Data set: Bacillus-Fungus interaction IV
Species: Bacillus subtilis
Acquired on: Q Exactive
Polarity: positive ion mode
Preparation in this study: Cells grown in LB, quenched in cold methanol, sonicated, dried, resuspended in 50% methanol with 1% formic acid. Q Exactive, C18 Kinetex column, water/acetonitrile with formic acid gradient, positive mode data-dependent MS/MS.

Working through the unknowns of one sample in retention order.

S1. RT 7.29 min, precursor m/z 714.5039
WEAK (≤ 15 %): 81.0702 [C6H9+] 83.0856 [C6H11+] 85.1013 [C6H13+] 97.1011 [C7H13+] 109.1011 [C8H13+] 123.1169 [C9H15+] 178.0232 [C3H10NNaO4P+] | STRONG (> 15 %): 95.0856 [C7H11+] 120.9661 164.0085 [C2H8NNaO4P+] 525.4799 537.4868 551.5029 559.4724 573.4843 [C35H66NaO4+] 657.4487 [C34H67NaO8P+ loss of C3H7N] 671.4627 [C35H69NaO8P+ loss of C2H5N] 714.5143
Which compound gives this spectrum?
Composition C37H74NNaO8P+; not identified further. Class: Glycerophospholipids.

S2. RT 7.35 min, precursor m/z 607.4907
WEAK (≤ 15 %): 81.0699 [C6H9+] 83.0856 [C6H11+] 85.1013 [C6H13+] 95.0855 [C7H11+] 97.1013 [C7H13+] 109.1013 [C8H13+] 111.1170 123.1166 [C9H15+] 243.2329 [C15H31O2+] 321.2405 [C18H34NaO3+] | STRONG (> 15 %): 299.2583 [C18H35O3+] 309.2402 [C17H34NaO3+] 607.4911 [precursor]
Identity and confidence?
Ion C35H68NaO6+, likely [M+Na]+ of C35H68O6; structure open.

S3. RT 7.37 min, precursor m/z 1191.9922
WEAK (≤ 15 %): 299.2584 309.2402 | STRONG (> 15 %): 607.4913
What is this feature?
Composition C70H136NaO12+; not identified further. This ion alone may not settle the call. Much of the strong signal is not assigned to this ion.

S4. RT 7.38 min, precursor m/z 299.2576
WEAK (≤ 15 %): 81.0701 [C6H9+] 82.9249 83.0857 [C6H11+] 97.1013 [C7H13+] 106.1319 109.1015 [C8H13+] 111.1169 [C8H15+] 123.1170 [C9H15+] 137.1317 [C10H17+] 184.8896 196.1423 243.2321 [C15H31O2+ loss of C3H4O] 263.7332 268.7838 | STRONG (> 15 %): 85.1011 [C6H13+] 95.0857 [C7H11+] 299.2580 [precursor]
Annotation?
Tentatively the lipid MG 15:0 (C18H36O4, [M+H-H2O]+).

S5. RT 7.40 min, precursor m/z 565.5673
STRONG (> 15 %): 281.2954 [C18H37N2+] 282.2794 [C18H36NO+] 299.3066 [C18H39N2O+] 309.3268 [C20H41N2+] 310.3107 [C20H40NO+] 327.3378 [C20H43N2O+] 565.5677 [precursor]
What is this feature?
Tentatively N-[2-(hexadecanoylamino)ethyl]octadecanamide, CCCCCCCCCCCCCCCCCC(=O)NCCNC(=O)CCCCCCCCCCCCCCC or a related isomer (C36H72N2O2, [M+H]+). Class: Fatty Acyls.
Possible structures for C36H72N2O2 [M+H]+ (probability): 0.64 N-[2-(hexadecanoylamino)ethyl]octadecanamide, CCCCCCCCCCCCCCCCCC(=O)NCCNC(=O)CCCCCCCCCCCCCCC | 0.36 other

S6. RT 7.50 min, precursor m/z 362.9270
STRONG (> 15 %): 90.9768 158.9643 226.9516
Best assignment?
Reads as inorganic or metal-containing ion.

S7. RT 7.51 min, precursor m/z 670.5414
WEAK (≤ 15 %): 137.1327 [C10H17+] 175.1481 [C13H19+] | STRONG (> 15 %): 81.0701 [C6H9+] 93.0700 [C7H9+] 95.0856 [C7H11+] 105.0700 [C8H9+] 107.0856 [C8H11+] 109.1013 [C8H13+] 117.0547 [C5H9O3+] 119.0856 [C9H11+] 121.1013 [C9H13+] 123.1168 [C9H15+] 133.1013 [C10H13+] 135.1170 [C10H15+] 147.1170 [C11H15+] 149.1327 [C11H17+] 161.1326 [C12H17+] 163.1485 [C12H19+]
Best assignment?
Likely CC(=O)OCC(COCC=C(C)CCC=C(C)CCC=C(C)CCC=C(C)CCC=C(C)CCC=C(C)CCC=C(C)C)OC(C)=O (C42H68O5, [M+NH4]+). Class: Prenol lipids.
Possible structures for C42H68O5 [M+NH4]+ (probability): 0.76 CC(=O)OCC(COCC=C(C)CCC=C(C)CCC=C(C)CCC=C(C)CCC=C(C)CCC=C(C)CCC=C(C)C)OC(C)=O | 0.24 other

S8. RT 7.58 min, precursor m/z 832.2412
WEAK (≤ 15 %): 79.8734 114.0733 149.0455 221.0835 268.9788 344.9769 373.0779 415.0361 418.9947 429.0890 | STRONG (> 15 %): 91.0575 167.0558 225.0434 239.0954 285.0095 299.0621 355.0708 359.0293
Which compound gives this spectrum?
Reads as siloxane background ion.

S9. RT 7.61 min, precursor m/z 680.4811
WEAK (≤ 15 %): 327.0786 [C18H16O4P+] 439.1436 539.4947 | STRONG (> 15 %): 383.1405 [C22H24O4P+] 439.2036 [C26H32O4P+] 495.2662 [C30H40O4P+] 551.3287 [C34H48O4P+] 607.3911 [C38H56O4P+ loss of C4H11N] 663.4548 [C42H64O4P+ loss of NH3]
What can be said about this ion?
Likely Tris(2,4-di-tert-butylphenyl)phosphate, CC(C)(C)c1ccc(OP(=O)(Oc2ccc(C(C)(C)C)cc2C(C)(C)C)Oc2ccc(C(C)(C)C)cc2C(C)(C)C)c(C(C)(C)C)c1 (C42H63O4P, [M+NH4]+). Class: Organic phosphoric acids and derivatives.
Possible structures for C42H63O4P [M+NH4]+ (probability): 0.84 Tris(2,4-di-tert-butylphenyl)phosphate, CC(C)(C)c1ccc(OP(=O)(Oc2ccc(C(C)(C)C)cc2C(C)(C)C)Oc2ccc(C(C)(C)C)cc2C(C)(C)C)c(C(C)(C)C)c1 | 0.16 other

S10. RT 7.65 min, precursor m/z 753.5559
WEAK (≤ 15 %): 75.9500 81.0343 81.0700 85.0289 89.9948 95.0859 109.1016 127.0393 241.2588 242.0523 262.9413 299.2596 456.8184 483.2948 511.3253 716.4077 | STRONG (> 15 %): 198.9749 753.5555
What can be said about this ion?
Small ions: 127.0393 C6H7O3+, 109.1016 C8H13+, 95.0859 C7H11+, 85.0289 C4H5O2+, 81.0700 C6H9+, 81.0343 C5H5O+. No formula scored well. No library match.

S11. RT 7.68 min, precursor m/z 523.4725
WEAK (≤ 15 %): 85.1014 [C6H13+] 97.1015 [C7H13+] 111.1170 [C8H15+] 137.1325 [C10H17+] 158.8618 160.2013 206.8935 220.2799 370.9408 | STRONG (> 15 %): 81.0702 [C6H9+] 83.0858 [C6H11+] 95.0857 [C7H11+] 109.1013 [C8H13+] 123.1169 [C9H15+] 523.4726 [precursor]
What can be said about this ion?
Ion formula probably C33H63O4+.

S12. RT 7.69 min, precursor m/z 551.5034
WEAK (≤ 15 %): 111.1171 [C8H15+] 125.1329 [C9H17+] 137.1325 [C10H17+] 201.1937 325.1300 353.8436 404.3546 440.3416 | STRONG (> 15 %): 81.0703 [C6H9+] 83.0858 [C6H11+] 85.1016 [C6H13+] 95.0857 [C7H11+] 97.1015 [C7H13+] 109.1015 [C8H13+] 123.1171 [C9H15+] 551.5049 [precursor]
Which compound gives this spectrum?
Ion formula probably C35H67O4+. Class: Glycerolipids.

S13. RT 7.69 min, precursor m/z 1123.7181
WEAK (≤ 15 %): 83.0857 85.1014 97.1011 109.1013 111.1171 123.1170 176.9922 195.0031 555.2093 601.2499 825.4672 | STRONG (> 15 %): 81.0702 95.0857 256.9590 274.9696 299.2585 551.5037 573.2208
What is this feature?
Small ions: 123.1170 C9H15+, 109.1013 C8H13+, 97.1011 C7H13+, 95.0857 C7H11+, 85.1014 C6H13+, 83.0857 C6H11+, 81.0702 C6H9+. No formula scored well. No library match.

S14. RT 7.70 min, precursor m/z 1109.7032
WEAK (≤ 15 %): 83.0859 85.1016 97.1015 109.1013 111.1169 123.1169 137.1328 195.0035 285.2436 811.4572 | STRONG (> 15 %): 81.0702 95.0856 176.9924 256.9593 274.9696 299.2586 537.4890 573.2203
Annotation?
Small ions: 123.1169 C9H15+, 109.1013 C8H13+, 97.1015 C7H13+, 95.0856 C7H11+, 85.1016 C6H13+, 83.0859 C6H11+, 81.0702 C6H9+. No formula scored well. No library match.

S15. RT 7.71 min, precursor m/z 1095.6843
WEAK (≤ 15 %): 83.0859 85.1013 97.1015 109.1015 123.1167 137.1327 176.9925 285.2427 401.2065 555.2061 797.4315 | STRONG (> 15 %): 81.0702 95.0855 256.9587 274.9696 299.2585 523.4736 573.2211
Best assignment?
Small ions: 137.1327 C10H17+, 109.1015 C8H13+, 97.1015 C7H13+, 95.0855 C7H11+, 85.1013 C6H13+, 83.0859 C6H11+, 81.0702 C6H9+. No formula scored well. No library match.
